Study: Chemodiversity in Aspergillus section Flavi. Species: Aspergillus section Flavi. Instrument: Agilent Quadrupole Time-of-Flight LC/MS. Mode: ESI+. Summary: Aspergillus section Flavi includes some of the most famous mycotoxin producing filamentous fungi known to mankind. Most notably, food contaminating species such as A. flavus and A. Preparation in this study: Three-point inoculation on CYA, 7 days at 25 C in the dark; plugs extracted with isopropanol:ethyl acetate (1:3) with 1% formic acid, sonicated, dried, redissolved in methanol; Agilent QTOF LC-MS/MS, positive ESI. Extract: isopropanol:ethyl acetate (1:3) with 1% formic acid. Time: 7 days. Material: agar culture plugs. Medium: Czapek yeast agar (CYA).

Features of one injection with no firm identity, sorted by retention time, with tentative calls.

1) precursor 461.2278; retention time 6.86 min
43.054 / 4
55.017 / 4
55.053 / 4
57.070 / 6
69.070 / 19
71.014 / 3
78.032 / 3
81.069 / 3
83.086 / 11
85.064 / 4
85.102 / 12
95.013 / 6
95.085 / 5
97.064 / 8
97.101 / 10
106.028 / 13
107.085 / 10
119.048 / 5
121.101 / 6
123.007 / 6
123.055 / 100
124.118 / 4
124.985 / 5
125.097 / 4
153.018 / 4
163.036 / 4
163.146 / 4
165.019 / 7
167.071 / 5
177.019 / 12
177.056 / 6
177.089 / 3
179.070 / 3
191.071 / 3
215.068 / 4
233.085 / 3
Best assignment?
Small ions: 123.055 C6H7N2O+, 121.101 C9H13+, 107.085 C8H11+, 97.101 C7H13+, 95.085 C7H11+, 95.013 C5H3O2+, 83.086 C6H11+, 69.070 C5H9+, 57.070 C4H9+.

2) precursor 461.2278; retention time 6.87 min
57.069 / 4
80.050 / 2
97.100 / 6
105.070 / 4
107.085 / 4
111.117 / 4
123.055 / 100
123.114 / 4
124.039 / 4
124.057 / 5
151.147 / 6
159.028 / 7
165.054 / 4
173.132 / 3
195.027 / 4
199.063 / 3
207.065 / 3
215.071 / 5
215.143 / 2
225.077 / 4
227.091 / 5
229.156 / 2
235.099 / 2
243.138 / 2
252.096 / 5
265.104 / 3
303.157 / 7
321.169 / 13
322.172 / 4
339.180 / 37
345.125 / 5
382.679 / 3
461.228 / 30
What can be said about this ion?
Small ions: 159.028 C6H7O5+, 151.147 C11H19+, 123.055 C6H7N2O+.

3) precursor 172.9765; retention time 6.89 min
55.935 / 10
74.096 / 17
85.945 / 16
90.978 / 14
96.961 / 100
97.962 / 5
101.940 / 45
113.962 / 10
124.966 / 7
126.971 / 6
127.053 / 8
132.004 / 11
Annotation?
Likely inorganic or metal-containing ion.

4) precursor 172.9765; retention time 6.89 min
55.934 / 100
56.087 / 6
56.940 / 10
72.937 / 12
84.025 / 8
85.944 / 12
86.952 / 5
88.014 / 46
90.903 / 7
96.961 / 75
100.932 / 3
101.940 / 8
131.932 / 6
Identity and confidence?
Likely inorganic or metal-containing ion.

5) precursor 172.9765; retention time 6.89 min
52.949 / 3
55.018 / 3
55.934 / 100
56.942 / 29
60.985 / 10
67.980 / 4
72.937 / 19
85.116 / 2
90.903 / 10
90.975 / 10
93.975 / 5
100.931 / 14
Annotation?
Likely inorganic or metal-containing ion.

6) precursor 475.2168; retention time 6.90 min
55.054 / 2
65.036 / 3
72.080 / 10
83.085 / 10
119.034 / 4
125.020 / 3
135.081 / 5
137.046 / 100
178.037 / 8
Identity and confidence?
Small ions: 137.046 C5H5N4O+, 83.085 C6H11+, 72.080 C4H10N+.

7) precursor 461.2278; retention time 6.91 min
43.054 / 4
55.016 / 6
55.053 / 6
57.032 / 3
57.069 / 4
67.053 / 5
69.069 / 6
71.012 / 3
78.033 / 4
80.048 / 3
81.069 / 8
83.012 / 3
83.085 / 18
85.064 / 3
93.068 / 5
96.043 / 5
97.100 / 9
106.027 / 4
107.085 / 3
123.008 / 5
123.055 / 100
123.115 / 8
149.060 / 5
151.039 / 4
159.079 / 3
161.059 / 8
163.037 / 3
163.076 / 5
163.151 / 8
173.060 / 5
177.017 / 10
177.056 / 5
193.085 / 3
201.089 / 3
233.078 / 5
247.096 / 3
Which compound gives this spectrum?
Small ions: 97.100 C7H13+, 83.085 C6H11+.

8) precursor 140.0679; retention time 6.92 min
43.017 / 52 C2H3O+ (C3H8NNaO lost)
43.052 / 3
52.999 / 100 CH2NaO+ (C4H9NO lost)
53.039 / 4
56.965 / 45
56.973 / 9
85.938 / 6
96.078 / 95 C4H11NNa+ (CO2 lost)
108.081 / 61
Identity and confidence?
Best ion formula, uncertain: C5H11NNaO2+.
